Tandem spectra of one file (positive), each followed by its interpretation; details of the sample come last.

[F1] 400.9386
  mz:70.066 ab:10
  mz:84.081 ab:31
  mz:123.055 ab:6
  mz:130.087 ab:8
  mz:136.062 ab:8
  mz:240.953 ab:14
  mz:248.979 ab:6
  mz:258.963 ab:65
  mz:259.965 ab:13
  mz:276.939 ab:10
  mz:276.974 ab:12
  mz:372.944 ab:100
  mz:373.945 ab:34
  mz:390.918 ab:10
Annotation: Likely inorganic or metal-containing ion. Retention time: 15 s.

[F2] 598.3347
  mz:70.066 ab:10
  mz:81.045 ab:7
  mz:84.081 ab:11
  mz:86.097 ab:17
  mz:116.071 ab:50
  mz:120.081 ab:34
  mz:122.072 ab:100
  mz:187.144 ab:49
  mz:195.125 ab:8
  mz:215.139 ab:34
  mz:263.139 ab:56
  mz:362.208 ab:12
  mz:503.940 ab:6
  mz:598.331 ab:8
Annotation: Fragments with one fitting formula: 122.072 C6H8N3+, 120.081 C8H10N+, 116.071 C5H10NO2+, 86.097 C5H12N+, 84.081 C5H10N+, 81.045 C4H5N2+, 70.066 C4H8N+. No formula scored well. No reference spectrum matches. Retention time: 189 s.

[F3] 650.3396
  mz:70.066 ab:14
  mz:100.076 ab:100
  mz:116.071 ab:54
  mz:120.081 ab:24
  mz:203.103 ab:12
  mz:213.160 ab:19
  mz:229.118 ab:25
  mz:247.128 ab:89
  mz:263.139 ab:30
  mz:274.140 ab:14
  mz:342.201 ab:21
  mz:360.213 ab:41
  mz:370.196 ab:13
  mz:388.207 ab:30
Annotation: C31H48N5O10+; most likely C31H47N5O10 as [M+H]+. No structure assigned. Retention time: 195 s.
Peak assignments: 388.207 C17H30N3O7+; 370.196 C17H28N3O6+; 360.213 C16H30N3O6+; 342.201 C16H28N3O5+; 274.140 C11H20N3O5+; 263.139 C14H19N2O3+; 247.128 C10H19N2O5+; 229.118 C10H17N2O4+; 213.160 C11H21N2O2+; 203.103 C8H15N2O4+; 120.081 C8H10N+; 116.071 C5H10NO2+; 100.076 C5H10NO+; 70.066 C4H8N+

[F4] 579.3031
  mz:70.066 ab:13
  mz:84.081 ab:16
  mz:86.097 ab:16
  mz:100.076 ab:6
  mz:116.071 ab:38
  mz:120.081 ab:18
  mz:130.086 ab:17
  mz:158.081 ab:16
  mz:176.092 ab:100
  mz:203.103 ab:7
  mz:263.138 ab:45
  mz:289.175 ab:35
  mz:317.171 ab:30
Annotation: Fragments with one fitting formula: 120.081 C8H10N+, 116.071 C5H10NO2+, 100.076 C5H10NO+, 86.097 C5H12N+, 84.081 C5H10N+, 70.066 C4H8N+. No formula scored well. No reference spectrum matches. Retention time: 189 s.

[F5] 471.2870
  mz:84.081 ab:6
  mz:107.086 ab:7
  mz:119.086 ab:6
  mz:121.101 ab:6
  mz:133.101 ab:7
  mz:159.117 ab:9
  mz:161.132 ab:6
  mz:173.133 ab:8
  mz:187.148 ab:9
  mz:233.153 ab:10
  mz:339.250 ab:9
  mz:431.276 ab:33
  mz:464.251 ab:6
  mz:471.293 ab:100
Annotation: Fragments with one fitting formula: 173.133 C13H17+, 159.117 C12H15+, 133.101 C10H13+, 121.101 C9H13+, 119.086 C9H11+, 107.086 C8H11+, 84.081 C5H10N+. No formula scored well. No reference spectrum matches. Retention time: 283 s.

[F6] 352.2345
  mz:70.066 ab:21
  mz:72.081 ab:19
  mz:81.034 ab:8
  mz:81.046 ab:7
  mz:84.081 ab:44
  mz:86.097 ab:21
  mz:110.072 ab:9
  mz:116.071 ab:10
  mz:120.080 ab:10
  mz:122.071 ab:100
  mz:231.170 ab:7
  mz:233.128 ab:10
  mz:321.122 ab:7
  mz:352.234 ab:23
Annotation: Fragments with one fitting formula: 122.071 C6H8N3+, 120.080 C8H10N+, 116.071 C5H10NO2+, 86.097 C5H12N+, 84.081 C5H10N+, 81.046 C4H5N2+, 81.034 C5H5O+, 72.081 C4H10N+, 70.066 C4H8N+. Formula candidates: C17H30N5O3+ (score 0.28, explains 96%). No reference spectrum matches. Retention time: 135 s.

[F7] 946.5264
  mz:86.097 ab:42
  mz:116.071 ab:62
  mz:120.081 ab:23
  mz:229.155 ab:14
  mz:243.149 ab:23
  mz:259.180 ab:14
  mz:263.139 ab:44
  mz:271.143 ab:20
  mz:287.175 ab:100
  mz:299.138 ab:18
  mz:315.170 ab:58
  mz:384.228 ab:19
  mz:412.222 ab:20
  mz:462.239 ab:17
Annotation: Fragments with one fitting formula: 120.081 C8H10N+, 116.071 C5H10NO2+, 86.097 C5H12N+. No formula scored well. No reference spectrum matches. Retention time: 331 s.

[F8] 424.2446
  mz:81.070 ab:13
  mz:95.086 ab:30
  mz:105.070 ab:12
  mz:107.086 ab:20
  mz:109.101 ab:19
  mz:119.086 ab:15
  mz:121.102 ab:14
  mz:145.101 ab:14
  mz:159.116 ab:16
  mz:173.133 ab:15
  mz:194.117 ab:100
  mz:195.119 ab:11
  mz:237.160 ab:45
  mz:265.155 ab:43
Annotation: Fragments with one fitting formula: 173.133 C13H17+, 145.101 C11H13+, 121.102 C9H13+, 119.086 C9H11+, 109.101 C8H13+, 107.086 C8H11+, 105.070 C8H9+, 95.086 C7H11+, 81.070 C6H9+. No formula scored well. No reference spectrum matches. Retention time: 279 s.

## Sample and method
Organism or sample type: Rattus norvegicus
Acquired on: Q Exactive
Run details: method: C18 reverse phase, positive mode, Q Exactive; material: feces; treatment: prebiotic diet (GOS and polydextrose); extract: methanol-water methanol-water (1:1); latitude and longitude as deposited: 42.06 N, 87.67 W; strain: Sprague Dawley; time: time point 1
Dataset: ONR Primary - Stool and Plasma
MassIVE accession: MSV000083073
